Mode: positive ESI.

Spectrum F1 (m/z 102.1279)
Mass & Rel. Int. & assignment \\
56.050 & 5 &  \\
58.065 & 9 & C3H8N+ (C3H8 lost) \\
60.045 & 6 &  \\
72.081 & 1 & C4H10N+ (C2H6 lost) \\
74.060 & 1 &  \\
74.097 & 17 & C4H12N+ (C2H4 lost) \\
84.044 & 2 &  \\
85.029 & 7 &  \\
102.128 & 100 & C6H16N+ precursor \\
Annotation: Tentatively Triethylamine, CCN(CC)CC (C6H15N, [M+H]+). Class: Organonitrogen compounds. Observed at 799 s. CE 30.
Candidates for C6H15N [M+H]+, with the chance of each: Triethylamine, CCN(CC)CC: 70%; hexylamine, CCCCCCN: 5%; not listed: 25%

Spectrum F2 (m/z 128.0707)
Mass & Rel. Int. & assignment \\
82.065 & 55 & C5H8N+ (CH2O2 lost) \\
100.076 & 15 & C5H10NO+ (CO lost) \\
128.071 & 100 & C6H10NO2+ precursor \\
Annotation: Composition C6H10NO2+; not identified further. A better scan would help confirm this. Observed at 799 s. CE 30.

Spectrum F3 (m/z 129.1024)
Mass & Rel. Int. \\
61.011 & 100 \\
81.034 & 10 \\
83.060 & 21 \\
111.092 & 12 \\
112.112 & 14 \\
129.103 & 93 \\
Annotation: Ion C6H13N2O+, likely [M+H]+ of C6H12N2O; structure open. The spectrum may be mixed. Observed at 800 s. CE 30.

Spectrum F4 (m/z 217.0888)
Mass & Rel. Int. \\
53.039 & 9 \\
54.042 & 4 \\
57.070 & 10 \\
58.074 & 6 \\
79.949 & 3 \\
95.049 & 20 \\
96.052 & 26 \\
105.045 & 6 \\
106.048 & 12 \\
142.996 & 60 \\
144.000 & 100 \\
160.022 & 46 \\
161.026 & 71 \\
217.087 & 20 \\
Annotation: Likely magnesium adduct ion: MgC4H16N3O4Na+. Observed at 799 s. CE 30.

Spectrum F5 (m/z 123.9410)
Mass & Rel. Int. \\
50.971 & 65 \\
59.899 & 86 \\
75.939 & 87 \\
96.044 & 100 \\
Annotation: Likely inorganic or metal-containing ion. Observed at 798 s. CE 30.

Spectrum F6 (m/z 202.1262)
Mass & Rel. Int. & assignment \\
65.006 & 8 & CH5OS+ (C9H15N lost) \\
79.054 & 5 & C6H7+ (C4H13NOS lost) \\
81.070 & 3 & C6H9+ (C4H11NOS lost) \\
82.065 & 6 & C5H8N+ (*CCCCC#N) \\
93.070 & 15 & C7H9+ (C3H11NOS lost) \\
95.085 & 4 & C7H11+ (C3H9NOS lost) \\
96.081 & 5 & C6H10N+ (*CCCCCC#N) \\
114.957 & 11 &  \\
121.102 & 9 & C9H13+ (CH7NOS lost) \\
132.967 & 7 &  \\
138.128 & 34 & C9H16N+ (*CCCCCCCCC#N) \\
178.960 & 12 &  \\
196.971 & 2 &  \\
202.126 & 100 & C10H20NOS+ precursor \\
Annotation: [M+H]+ of C10H19NOS, probably 9-methanesulfinylnonanenitrile, C[S+]([O-])CCCCCCCCC#N. Class: Sulfoxides. Observed at 799 s. CE 30.
Candidates for C10H19NOS [M+H]+, with the chance of each: 9-methanesulfinylnonanenitrile, C[S+]([O-])CCCCCCCCC#N: 78%; not listed: 22%

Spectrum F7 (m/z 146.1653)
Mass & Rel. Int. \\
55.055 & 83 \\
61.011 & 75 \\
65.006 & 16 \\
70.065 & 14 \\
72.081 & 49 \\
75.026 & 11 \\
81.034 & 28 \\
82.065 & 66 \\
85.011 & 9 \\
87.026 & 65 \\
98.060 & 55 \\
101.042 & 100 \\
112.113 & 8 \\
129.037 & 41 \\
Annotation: Tentative composition C7H20N3+. Much of the strong signal is not assigned to this ion. The spectrum may be mixed. Observed at 798 s. CE 30.

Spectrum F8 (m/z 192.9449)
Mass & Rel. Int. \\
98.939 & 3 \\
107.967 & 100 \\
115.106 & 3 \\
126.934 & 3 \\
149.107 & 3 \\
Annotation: Likely inorganic or metal-containing ion. Observed at 798 s. CE 30.

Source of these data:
Source: Arabidopsis thaliana
Instrument: Thermo Q Exactive HF hybrid Orbitrap
Run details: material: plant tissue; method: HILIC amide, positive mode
Dataset: Arabidopsis Nit1 knockout metabolomics
